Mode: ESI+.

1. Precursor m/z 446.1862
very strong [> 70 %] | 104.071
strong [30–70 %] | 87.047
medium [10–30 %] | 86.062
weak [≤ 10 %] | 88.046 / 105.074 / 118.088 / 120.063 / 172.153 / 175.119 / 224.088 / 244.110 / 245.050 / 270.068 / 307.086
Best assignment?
Fragments with one fitting formula: 118.088 C5H12NO2+, 104.071 C4H10NO2+, 86.062 C4H8NO+. No formula scored well. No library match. Elutes at 0.3 min.

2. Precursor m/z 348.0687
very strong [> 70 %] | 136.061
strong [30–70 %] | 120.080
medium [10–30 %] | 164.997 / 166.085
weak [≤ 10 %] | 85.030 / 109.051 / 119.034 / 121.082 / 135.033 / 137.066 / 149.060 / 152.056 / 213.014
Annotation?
[M+H]+ of C10H14N5O7P; probably 3'-AMP, Nc1ncnc2c1ncn2C1OC(CO)C(OP(=O)(O)O)C1O or a near isomer. (p = 0.72). Elutes at 1.4 min.
Annotated peaks: 120.080 C8H10N+
Ranked candidates for C10H14N5O7P [M+H]+: N=C1N=CN=C2C1N=CN2C1OC(CO)C(O)C1OP(=O)(O)O 0.19 | 3'-AMP, Nc1ncnc2c1ncn2C1OC(CO)C(OP(=O)(O)O)C1O 0.16 | Nc1ncnc2c1ncn2C1OC(CO)C2OP(O)(O)(O)OC21 0.03 | not listed 0.62

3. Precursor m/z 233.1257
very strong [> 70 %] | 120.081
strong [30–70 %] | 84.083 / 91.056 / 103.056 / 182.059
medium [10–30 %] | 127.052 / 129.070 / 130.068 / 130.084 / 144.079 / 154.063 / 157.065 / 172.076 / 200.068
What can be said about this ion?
Best ion formula, uncertain: C13H17N2O2+. This ion alone may not settle the call. Much of the strong signal is not assigned to this ion. Elutes at 1.1 min.

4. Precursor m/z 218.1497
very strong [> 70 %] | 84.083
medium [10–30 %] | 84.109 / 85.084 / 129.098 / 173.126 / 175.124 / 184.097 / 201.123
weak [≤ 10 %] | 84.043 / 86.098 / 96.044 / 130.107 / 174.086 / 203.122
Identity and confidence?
Best ion formula, uncertain: C9H20N3O3+. Much of the strong signal is not assigned to this ion. Elutes at 1.1 min.

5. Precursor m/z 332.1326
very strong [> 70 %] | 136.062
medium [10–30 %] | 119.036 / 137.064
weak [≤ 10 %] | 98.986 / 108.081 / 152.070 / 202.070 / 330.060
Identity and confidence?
Likely formula C14H21NO8 ([M+H]+, ion C14H22NO8+). This scan alone may not settle the call. (p = 0.86). Elutes at 0.8 min.
Annotated peaks: 108.081 C7H10N+ | 119.036 C4H7O4+ | 136.062 C4H10NO4+ | 152.070 C8H10NO2+

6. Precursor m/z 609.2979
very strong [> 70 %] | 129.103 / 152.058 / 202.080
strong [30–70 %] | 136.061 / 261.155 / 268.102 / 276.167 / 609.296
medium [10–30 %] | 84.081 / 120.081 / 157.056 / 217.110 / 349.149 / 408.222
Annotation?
Fragments with one fitting formula: 120.081 C8H10N+, 84.081 C5H10N+. Commonly read as 120.081 (phenylalanine immonium), 84.081 (lysine or pipecolate immonium), though other structures fit. No formula scored well. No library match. Elutes at 1.3 min.

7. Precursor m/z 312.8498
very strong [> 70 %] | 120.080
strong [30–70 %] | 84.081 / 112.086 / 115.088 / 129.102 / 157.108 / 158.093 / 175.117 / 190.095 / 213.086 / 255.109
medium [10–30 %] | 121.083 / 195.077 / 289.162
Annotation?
Fragments with one fitting formula: 84.081 C5H10N+. Commonly read as 84.081 (lysine or pipecolate immonium), though other structures fit. No formula scored well. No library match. Elutes at 1.0 min.

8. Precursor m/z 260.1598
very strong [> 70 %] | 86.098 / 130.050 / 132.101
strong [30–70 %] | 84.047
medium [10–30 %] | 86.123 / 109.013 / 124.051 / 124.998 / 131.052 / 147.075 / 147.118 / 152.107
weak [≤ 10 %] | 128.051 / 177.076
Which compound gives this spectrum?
Likely formula C11H21N3O4 ([M+H]+, ion C11H22N3O4+). (p = 0.81). Elutes at 0.6 min.
Annotated peaks: 86.098 C5H12N+ | 124.051 C5H6N3O+ | 124.998 C4HN2O3+ | 128.051 C9H6N+ | 130.050 C5H8NO3+ | 132.101 C6H14NO2+ | 147.075 C5H11N2O3+ | 152.107 C9H14NO+

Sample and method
Organism: Solanum tuberosum
MS platform: maXis Impact
Study design: Metabolites of potato tubers were profiled by C18 LC-MS/MS in positive mode. Six potato types with white, red or purple flesh were compared after six processing methods (raw, baked, fried, chipped, microwaved, steamed), with three replicates each.
This injection: method: C18 reversed-phase, positive polarity, maXis Impact; flesh color: Red; strain: Mountain Rose; treatment: Baked; material: potato tuber
Study: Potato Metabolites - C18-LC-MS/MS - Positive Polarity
Keywords: Potato metabolites
Repository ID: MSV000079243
